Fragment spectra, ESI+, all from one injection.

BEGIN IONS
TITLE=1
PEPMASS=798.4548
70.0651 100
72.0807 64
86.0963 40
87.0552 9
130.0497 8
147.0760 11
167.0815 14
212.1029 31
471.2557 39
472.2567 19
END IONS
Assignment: C35H61N10O11+; most likely C35H60N10O11 as [M+H]+. No structure assigned. What was isolated is the M+1 isotope of that ion. Eluted at 253 s.

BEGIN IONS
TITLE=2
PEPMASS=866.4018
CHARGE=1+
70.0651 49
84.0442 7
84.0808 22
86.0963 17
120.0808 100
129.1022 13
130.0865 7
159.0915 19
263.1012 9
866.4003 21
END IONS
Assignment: C41H56N9O12+; most likely C41H55N9O12 as [M+H]+. No structure assigned. Eluted at 256 s.
Assigned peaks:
866.4003 = precursor
159.0915 = C10H11N2+
130.0865 = C6H12NO2+
129.1022 = C6H13N2O+
120.0808 = C8H10N+
86.0963 = C5H12N+
84.0808 = C5H10N+
84.0442 = C4H6NO+
70.0651 = C4H8N+
Candidates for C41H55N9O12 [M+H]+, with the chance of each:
CC(=O)NC(C)C(=O)NC(Cc1ccccc1)C(=O)NC(CC(=O)O)C(=O)NCC(=O)NC(C(=O)NC(Cc1c[nH]c2ccccc12)C(=O)NC(CCCCN)C(=O)O)C(C)O (in silico): 0.12
not listed: 0.88

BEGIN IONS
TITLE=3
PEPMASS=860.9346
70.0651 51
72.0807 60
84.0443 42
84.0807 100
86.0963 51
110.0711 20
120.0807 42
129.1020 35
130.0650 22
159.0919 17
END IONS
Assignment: Low-mass fragments fit 159.0919 C10H11N2+, 130.0650 C9H8N+, 129.1020 C6H13N2O+, 120.0807 C8H10N+, 110.0711 C5H8N3+, 86.0963 C5H12N+, 84.0807 C5H10N+, 84.0443 C4H6NO+, 72.0807 C4H10N+, 70.0651 C4H8N+. Commonly read as 159.0919 (tryptophan immonium), 130.0650 (indole methylene), 120.0807 (phenylalanine immonium), though other structures fit. Formula: undetermined. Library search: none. Eluted at 269 s.

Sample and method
Source: Mus musculus
Mass spectrometer: Q Exactive
Sample metadata: extract: 70% methanol; genotype: wild type; material: jejunum
Data set: BAAT knockout mouse metabolome
